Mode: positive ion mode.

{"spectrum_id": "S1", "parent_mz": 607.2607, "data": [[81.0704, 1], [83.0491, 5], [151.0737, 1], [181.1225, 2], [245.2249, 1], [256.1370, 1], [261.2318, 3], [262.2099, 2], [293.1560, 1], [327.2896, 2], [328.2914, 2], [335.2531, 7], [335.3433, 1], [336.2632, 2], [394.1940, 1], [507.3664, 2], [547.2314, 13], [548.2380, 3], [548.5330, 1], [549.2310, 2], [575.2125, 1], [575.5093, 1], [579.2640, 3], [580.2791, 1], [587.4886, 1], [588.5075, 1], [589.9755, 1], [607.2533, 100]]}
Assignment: Neutral losses: CO to 579.2640, C2H4O2 to 547.2314. Fragments with one fitting formula: 81.0704 C6H9+. tR 19.7 min.

{"spectrum_id": "S2", "parent_mz": 256.2681, "data": [[69.0674, 32], [71.0860, 27, "C5H11+"], [74.0595, 43, "C3H8NO+"], [83.0471, 7], [83.0872, 14], [85.1026, 14], [86.0570, 6], [88.0750, 100, "C4H10NO+"], [97.1003, 6, "C7H13+"], [100.0862, 6], [101.0413, 5], [102.0918, 73, "C5H12NO+"], [111.1145, 7], [113.1005, 5], [116.1060, 12, "C6H14NO+"], [129.0953, 6], [130.1189, 16], [135.1162, 5, "C10H15+"], [144.1513, 8], [158.1520, 6, "C9H20NO+ loss of C7H14"], [174.1288, 5], [186.1861, 9, "C11H24NO+ loss of C5H10"], [200.1956, 8]]}
Assignment: [M+H]+ of C16H33NO; probably Palmitamide, CCCCCCCCCCCCCCCC(N)=O or a near isomer. (p = 0.74). tR 19.5 min.
Possible structures for C16H33NO [M+H]+ (probability): Palmitamide, CCCCCCCCCCCCCCCC(N)=O, p=74%; none of these, p=26%

{"spectrum_id": "S3", "parent_mz": 256.2653, "data": [[69.0702, 7, "C5H9+"], [71.0506, 2], [71.0850, 6, "C5H11+"], [74.0602, 8, "C3H8NO+"], [81.0673, 5], [83.0846, 6, "C6H11+"], [85.1003, 6, "C6H13+"], [86.0575, 4], [88.0754, 45, "C4H10NO+"], [89.0762, 2], [95.0844, 5, "C7H11+"], [97.1021, 4, "C7H13+"], [99.0770, 3], [100.0738, 2], [102.0913, 27, "C5H12NO+"], [111.0842, 3], [114.0866, 2], [116.1052, 9, "C6H14NO+"], [121.1217, 3], [130.1218, 6, "C7H16NO+"], [130.1487, 3], [144.1365, 3, "C8H18NO+"], [158.1526, 6, "C9H20NO+ loss of C7H14"], [172.1828, 2], [187.9130, 2], [214.2189, 3], [227.0855, 3], [256.2632, 100, "C16H34NO+ precursor"]]}
Assignment: [M+H]+ of C16H33NO; probably Palmitamide, CCCCCCCCCCCCCCCC(N)=O or a near isomer. (p = 0.85). tR 19.5 min.
Possible structures for C16H33NO [M+H]+ (probability): Palmitamide, CCCCCCCCCCCCCCCC(N)=O, p=85%; none of these, p=15%

{"spectrum_id": "S4", "parent_mz": 467.3187, "data": [[81.0699, 8, "C6H9+"], [83.0496, 100, "C5H7O+"], [84.0514, 5], [89.0578, 8], [95.0109, 6], [109.1019, 33, "C8H13+"], [123.1239, 6], [125.0586, 5, "C7H9O2+"], [127.1111, 6, "C8H15O+"], [133.0874, 5], [135.1172, 9, "C10H15+"], [137.0979, 5], [147.1144, 10], [151.0753, 29, "C9H11O2+"], [161.0932, 6], [163.0744, 7, "C10H11O2+"], [163.1458, 5], [165.0916, 12, "C10H13O2+"], [181.1216, 10, "C11H17O2+"], [189.1646, 16, "C14H21+"], [199.1501, 5], [201.1614, 11, "C15H21+"], [203.1784, 12, "C15H23+"], [335.2377, 8, "C24H31O+"], [353.2463, 20, "C24H33O2+"], [393.2424, 7, "C26H33O3+ loss of C4H10O"], [449.3026, 5, "C30H41O3+ loss of H2O"], [451.3161, 5]]}
Assignment: Ion formula probably C30H43O4+. (p = 0.58). tR 19.8 min.

{"spectrum_id": "S5", "parent_mz": 469.3334, "data": [[81.0694, 8, "C6H9+"], [83.0499, 100, "C5H7O+"], [95.0080, 4], [95.0856, 6, "C7H11+"], [109.1030, 7], [121.1039, 4], [123.1168, 9, "C9H15+"], [125.0598, 6, "C7H9O2+"], [133.0868, 8], [151.0755, 42, "C9H11O2+"], [152.0792, 6], [159.0728, 6], [181.1232, 15, "C11H17O2+"], [189.1611, 12], [201.1624, 6, "C15H21+"], [203.1798, 9, "C15H23+"], [207.1703, 4], [280.1257, 4], [297.1864, 7, "C20H25O2+"], [315.1944, 5, "C20H27O3+"], [341.2392, 5], [353.2454, 7, "C24H33O2+"], [371.2551, 4, "C24H35O3+ loss of C6H10O"], [451.3007, 5]]}
Assignment: Ion formula probably C30H45O4+. (p = 0.78). tR 19.4 min.

{"spectrum_id": "S6", "parent_mz": 451.3219, "data": [[83.0492, 100, "C5H7O+"], [84.0513, 8], [119.0863, 4, "C9H11+"], [151.0742, 5, "C9H11O2+"], [165.0895, 5, "C10H13O2+"], [181.1203, 10, "C11H17O2+"], [189.1617, 6, "C14H21+"], [201.1629, 15, "C15H21+"], [203.1782, 7, "C15H23+"], [335.2338, 8, "C24H31O+"], [353.2503, 11]]}
Assignment: Ion formula probably C30H43O3+. This ion alone may not settle the call. (p = 0.68). tR 19.7 min.

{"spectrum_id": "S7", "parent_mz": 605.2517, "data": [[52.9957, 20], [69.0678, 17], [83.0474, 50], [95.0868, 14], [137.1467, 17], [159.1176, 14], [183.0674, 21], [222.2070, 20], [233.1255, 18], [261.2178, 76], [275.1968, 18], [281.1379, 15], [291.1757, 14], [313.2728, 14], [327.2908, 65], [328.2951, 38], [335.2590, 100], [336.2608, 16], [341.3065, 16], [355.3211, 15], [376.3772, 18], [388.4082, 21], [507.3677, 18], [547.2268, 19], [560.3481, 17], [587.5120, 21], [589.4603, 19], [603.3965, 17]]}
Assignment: Neutral losses: C12H20O10 to 281.1379. Fragments with one fitting formula: 95.0868 C7H11+. tR 19.4 min.

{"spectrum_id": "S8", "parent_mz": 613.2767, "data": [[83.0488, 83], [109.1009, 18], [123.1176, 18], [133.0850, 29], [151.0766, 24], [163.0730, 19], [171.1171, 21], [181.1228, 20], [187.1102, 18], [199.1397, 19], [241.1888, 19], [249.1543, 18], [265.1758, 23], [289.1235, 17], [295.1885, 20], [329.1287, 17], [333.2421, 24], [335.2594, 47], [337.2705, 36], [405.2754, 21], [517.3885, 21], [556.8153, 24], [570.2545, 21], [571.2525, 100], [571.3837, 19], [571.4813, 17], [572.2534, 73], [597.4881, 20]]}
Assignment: Fragments with one fitting formula: 171.1171 C13H15+, 123.1176 C9H15+. tR 19.7 min.

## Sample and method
Listed for the study as a whole: Myoporeae, Eremophila, Bontia daphnoides, Myoporum
Acquired on: micrOTOF-Q II
Preparation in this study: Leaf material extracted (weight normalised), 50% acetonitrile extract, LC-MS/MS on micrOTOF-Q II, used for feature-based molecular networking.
Run details: material: leaf extract
Project: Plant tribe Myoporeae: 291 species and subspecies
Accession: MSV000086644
